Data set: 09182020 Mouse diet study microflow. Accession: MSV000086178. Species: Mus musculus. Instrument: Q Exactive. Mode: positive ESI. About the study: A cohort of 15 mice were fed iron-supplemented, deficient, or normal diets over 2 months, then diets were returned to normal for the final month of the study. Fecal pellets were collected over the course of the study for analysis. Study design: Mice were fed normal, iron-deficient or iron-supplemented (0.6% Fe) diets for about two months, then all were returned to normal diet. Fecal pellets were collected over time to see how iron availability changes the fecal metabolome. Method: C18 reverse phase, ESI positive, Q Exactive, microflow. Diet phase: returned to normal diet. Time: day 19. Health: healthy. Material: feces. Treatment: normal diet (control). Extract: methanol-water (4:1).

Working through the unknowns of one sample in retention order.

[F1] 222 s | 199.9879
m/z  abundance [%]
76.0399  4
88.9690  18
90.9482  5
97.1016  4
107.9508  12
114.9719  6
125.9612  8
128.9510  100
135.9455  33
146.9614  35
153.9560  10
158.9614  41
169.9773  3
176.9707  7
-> Reads as inorganic or metal-containing ion.

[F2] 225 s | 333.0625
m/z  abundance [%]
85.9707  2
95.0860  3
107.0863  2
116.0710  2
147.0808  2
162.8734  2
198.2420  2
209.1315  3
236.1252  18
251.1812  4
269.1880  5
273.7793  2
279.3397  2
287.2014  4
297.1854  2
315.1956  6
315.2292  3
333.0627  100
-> Ion formula C12H14N4NaO4S+; adduct and structure open. This ion alone may not settle the call.

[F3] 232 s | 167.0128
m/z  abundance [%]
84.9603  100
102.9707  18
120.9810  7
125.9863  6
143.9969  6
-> Reads as inorganic or metal-containing ion.
